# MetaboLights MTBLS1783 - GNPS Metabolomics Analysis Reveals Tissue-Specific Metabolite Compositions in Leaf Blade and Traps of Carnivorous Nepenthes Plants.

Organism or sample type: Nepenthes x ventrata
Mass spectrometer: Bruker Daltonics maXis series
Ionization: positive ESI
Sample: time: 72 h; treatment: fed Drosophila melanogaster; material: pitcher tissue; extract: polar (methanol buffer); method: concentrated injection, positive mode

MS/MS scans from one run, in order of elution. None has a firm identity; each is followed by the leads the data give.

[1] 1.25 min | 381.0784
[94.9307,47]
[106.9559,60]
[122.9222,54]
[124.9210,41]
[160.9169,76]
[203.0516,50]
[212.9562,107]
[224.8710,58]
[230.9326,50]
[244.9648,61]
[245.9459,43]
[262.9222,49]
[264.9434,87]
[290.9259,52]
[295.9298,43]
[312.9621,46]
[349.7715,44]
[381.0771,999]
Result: Reads as inorganic or metal-containing ion.

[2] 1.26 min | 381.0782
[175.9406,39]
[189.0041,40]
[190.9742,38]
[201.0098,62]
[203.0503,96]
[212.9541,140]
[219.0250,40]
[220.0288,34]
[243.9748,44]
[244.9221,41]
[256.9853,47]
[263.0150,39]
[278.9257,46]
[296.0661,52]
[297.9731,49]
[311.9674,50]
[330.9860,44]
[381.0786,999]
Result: Reads as inorganic or metal-containing ion.

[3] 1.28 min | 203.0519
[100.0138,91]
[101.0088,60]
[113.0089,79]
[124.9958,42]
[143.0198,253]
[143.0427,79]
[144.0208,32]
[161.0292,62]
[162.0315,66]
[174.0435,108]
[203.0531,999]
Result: Composition C6H12NaO6+; not identified further. May be an in-source fragment.

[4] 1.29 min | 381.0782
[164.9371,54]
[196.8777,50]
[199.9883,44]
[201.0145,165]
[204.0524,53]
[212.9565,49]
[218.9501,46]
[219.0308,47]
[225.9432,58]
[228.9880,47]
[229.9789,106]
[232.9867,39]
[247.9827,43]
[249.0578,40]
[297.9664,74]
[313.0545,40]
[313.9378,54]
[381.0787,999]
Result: Reads as inorganic or metal-containing ion.

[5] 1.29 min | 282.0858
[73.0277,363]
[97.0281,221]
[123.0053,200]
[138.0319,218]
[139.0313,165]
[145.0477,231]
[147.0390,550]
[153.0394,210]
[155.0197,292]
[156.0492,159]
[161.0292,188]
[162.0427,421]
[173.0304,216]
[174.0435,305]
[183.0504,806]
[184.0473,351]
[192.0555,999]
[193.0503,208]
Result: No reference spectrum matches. Formula: undetermined. Fragments with one fitting formula: 97.0281 C5H5O2+, 73.0277 C3H5O2+.

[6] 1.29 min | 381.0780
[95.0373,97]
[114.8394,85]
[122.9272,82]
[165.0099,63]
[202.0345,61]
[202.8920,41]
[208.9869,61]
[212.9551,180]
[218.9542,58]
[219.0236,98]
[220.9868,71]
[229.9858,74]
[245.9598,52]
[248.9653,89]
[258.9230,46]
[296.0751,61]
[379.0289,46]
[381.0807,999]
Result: Reads as inorganic or metal-containing ion.

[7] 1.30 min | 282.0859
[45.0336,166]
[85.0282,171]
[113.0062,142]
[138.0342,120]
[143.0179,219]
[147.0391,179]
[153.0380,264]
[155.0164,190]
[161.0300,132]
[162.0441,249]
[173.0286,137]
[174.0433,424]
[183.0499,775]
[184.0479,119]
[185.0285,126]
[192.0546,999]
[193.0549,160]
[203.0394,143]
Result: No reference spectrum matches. Formula: undetermined. Fragments with one fitting formula: 85.0282 C4H5O2+, 45.0336 C2H5O+.

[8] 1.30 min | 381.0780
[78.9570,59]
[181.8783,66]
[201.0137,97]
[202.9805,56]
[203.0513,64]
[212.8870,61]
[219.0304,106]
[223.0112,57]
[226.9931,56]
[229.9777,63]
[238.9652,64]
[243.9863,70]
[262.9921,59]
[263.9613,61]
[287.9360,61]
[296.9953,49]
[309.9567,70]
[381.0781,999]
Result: Best ion formula, uncertain: C15H18NaO10+. This scan alone may not settle the call.

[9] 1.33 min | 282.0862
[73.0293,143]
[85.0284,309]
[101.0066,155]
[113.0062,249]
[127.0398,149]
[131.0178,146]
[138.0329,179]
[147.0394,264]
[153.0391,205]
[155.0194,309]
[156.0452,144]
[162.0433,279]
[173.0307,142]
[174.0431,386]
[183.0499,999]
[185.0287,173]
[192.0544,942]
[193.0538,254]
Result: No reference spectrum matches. Formula: undetermined. Fragments with one fitting formula: 85.0284 C4H5O2+.

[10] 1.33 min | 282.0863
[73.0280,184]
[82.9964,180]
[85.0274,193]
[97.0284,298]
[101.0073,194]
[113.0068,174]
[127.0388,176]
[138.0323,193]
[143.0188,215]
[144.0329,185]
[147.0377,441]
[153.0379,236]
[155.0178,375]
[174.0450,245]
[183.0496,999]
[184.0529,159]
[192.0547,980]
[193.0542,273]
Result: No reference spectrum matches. Formula: undetermined. Fragments with one fitting formula: 127.0388 C6H7O3+, 97.0284 C5H5O2+, 73.0280 C3H5O2+.

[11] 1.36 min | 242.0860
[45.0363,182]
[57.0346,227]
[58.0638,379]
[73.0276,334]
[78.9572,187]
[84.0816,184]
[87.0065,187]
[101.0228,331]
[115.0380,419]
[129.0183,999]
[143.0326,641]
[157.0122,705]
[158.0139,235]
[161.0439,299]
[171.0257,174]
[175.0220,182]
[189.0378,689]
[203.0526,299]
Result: Composition C7H16NO8+; not identified further. This scan alone may not settle the call.
Fragment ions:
  73.0276: C3H5O2+
  87.0065: C3H3O3+
  101.0228: C4H5O3+
  115.0380: C5H7O3+
  129.0183: C5H5O4+
  143.0326: C6H7O4+ (loss of CH9NO4)
  157.0122: C6H5O5+ (loss of CH11NO3)
  161.0439: C6H9O5+ (loss of CH7NO3)

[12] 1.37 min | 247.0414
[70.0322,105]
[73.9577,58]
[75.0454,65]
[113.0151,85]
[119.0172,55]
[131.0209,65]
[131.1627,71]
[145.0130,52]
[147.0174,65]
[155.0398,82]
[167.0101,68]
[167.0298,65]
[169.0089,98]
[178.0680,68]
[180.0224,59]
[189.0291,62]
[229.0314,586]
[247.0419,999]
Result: Best ion formula, uncertain: C7H12NaO8+. This scan alone may not settle the call.

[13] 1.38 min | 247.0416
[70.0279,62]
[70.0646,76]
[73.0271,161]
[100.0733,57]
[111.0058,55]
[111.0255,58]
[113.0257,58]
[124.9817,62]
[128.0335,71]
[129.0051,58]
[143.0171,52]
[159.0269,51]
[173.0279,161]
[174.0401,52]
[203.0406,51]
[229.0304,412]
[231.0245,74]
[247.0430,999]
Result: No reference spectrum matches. Formula: undetermined. Precursor loses H2O to 229.0304. Fragments with one fitting formula: 128.0335 C5H6NO3+, 70.0279 C3H4NO+.

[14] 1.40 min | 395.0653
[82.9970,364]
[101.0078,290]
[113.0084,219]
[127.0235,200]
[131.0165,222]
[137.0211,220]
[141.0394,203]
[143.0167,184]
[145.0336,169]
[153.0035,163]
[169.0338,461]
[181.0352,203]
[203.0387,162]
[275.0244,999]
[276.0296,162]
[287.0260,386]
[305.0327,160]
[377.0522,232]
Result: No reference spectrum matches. Formula candidates: C18H14F3N2O3S+ 0.47.

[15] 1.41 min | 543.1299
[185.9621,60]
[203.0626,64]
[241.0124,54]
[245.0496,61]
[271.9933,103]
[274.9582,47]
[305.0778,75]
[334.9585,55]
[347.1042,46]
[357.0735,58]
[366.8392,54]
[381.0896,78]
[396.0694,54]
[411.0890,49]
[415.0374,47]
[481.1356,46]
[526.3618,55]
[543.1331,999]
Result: Best ion formula, uncertain: C21H28NaO15+. This scan alone may not settle the call.

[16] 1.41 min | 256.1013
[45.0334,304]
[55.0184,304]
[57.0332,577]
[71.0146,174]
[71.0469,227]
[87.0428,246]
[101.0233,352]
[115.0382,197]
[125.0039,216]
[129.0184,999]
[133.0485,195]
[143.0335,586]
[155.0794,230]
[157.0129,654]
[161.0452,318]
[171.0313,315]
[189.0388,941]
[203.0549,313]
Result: Best ion formula, uncertain: C8H18NO8+.
Fragment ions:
  45.0334: C2H5O+
  55.0184: C3H3O+
  57.0332: C3H5O+
  101.0233: C4H5O3+
  115.0382: C5H7O3+
  129.0184: C5H5O4+
  133.0485: C5H9O4+
  143.0335: C6H7O4+
  157.0129: C6H5O5+ (loss of C2H13NO3)
  189.0388: C7H9O6+ (loss of CH9NO2)
  203.0549: C8H11O6+ (loss of 2 H2O + NH3)
Structure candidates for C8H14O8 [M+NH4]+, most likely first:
  mucic acid dimethyl ester, COC(=O)C(O)C(O)C(O)C(O)C(=O)OC (0.14)
  dimethyl 2,2,3,3-tetrahydroxyhexanedioate, COC(=O)CCC(O)(O)C(O)(O)C(=O)OC (0.03)
  none of these (0.83)

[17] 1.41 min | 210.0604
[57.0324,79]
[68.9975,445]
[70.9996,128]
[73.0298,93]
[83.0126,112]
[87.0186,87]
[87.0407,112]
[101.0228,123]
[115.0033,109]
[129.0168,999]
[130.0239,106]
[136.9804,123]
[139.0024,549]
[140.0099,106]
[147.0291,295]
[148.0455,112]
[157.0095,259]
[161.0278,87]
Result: Composition C6H12NO7+; not identified further. This scan alone may not settle the call.

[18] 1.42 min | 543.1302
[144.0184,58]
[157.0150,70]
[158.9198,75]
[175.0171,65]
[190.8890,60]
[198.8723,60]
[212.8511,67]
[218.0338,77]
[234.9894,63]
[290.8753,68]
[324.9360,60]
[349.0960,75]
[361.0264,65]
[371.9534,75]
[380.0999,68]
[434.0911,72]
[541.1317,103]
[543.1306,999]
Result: Best ion formula, uncertain: C21H28NaO15+. This scan alone may not settle the call.

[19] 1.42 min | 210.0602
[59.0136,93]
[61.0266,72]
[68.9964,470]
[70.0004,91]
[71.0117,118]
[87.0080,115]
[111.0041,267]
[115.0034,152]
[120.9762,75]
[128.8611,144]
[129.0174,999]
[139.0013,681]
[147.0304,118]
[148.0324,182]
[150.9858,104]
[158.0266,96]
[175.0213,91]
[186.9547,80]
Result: Composition C6H12NO7+; not identified further. This scan alone may not settle the call.
Fragment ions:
  59.0136: C2H3O2+
  68.9964: C3HO2+
  71.0117: C3H3O2+
  87.0080: C3H3O3+
  120.9762: C2HO6+ (loss of C4H11NO)
  129.0174: C5H5O4+ (loss of CH7NO3)
Structure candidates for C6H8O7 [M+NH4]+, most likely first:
  Citric acid, O=C(O)CC(O)(CC(=O)O)C(=O)O (0.32)
  none of these (0.68)

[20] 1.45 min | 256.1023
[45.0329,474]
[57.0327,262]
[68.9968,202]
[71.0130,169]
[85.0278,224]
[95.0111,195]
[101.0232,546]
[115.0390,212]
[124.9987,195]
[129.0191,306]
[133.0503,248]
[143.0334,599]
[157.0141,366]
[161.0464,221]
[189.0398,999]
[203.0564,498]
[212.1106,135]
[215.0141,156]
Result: Likely formula C8H14O8 ([M+NH4]+, ion C8H18NO8+). This scan alone may not settle the call.
Fragment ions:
  45.0329: C2H5O+
  57.0327: C3H5O+
  68.9968: C3HO2+
  71.0130: C3H3O2+
  85.0278: C4H5O2+
  101.0232: C4H5O3+
  115.0390: C5H7O3+
  143.0334: C6H7O4+
  189.0398: C7H9O6+ (loss of CH9NO2)
Structure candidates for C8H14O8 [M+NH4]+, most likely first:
  mucic acid dimethyl ester, COC(=O)C(O)C(O)C(O)C(O)C(=O)OC (0.13)
  COC1(C(=O)O)OC(CO)C(O)C(O)C1O (0.03)
  none of these (0.84)

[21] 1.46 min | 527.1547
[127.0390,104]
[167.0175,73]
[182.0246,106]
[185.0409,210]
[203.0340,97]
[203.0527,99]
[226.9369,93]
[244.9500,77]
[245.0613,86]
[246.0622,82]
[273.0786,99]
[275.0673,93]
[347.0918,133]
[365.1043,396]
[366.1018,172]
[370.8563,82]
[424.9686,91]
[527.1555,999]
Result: Likely formula C18H32O16 ([M+Na]+, ion C18H32NaO16+).

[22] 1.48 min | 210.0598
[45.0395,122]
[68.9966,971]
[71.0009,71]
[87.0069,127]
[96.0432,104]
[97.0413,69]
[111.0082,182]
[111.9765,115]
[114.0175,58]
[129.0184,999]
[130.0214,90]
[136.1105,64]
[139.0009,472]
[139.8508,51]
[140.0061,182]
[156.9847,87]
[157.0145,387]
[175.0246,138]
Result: Composition C6H12NO7+; not identified further. This scan alone may not settle the call.
Fragment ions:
  68.9966: C3HO2+
  87.0069: C3H3O3+
  96.0432: C5H6NO+
  111.0082: C5H3O3+ (loss of CH9NO4)
  114.0175: C4H4NO3+ (loss of C2H8O4)
  129.0184: C5H5O4+ (loss of CH7NO3)
Structure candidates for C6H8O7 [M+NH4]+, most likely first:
  Citric acid, O=C(O)CC(O)(CC(=O)O)C(=O)O (0.30)
  none of these (0.70)

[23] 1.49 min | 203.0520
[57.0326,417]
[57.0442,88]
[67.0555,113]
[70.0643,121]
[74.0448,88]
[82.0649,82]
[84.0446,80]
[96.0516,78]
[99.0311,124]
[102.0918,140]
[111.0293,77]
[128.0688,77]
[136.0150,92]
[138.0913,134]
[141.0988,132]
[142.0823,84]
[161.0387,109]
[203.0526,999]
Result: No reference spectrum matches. Formula: undetermined. Fragments with one fitting formula: 82.0649 C5H8N+, 57.0442 C2H5N2+, 57.0326 C3H5O+.

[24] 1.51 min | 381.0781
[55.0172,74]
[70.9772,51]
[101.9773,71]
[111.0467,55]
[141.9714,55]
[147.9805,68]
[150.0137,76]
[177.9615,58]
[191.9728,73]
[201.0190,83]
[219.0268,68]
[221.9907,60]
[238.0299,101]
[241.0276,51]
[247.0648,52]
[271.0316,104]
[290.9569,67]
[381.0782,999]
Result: Best ion formula, uncertain: C15H18NaO10+. This scan alone may not settle the call.

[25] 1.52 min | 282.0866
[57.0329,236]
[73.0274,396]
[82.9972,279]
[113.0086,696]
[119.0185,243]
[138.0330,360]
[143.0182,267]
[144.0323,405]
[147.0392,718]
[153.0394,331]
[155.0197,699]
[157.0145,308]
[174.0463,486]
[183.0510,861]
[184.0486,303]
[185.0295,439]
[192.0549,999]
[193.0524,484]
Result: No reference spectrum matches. Formula: undetermined. Fragments with one fitting formula: 57.0329 C3H5O+.
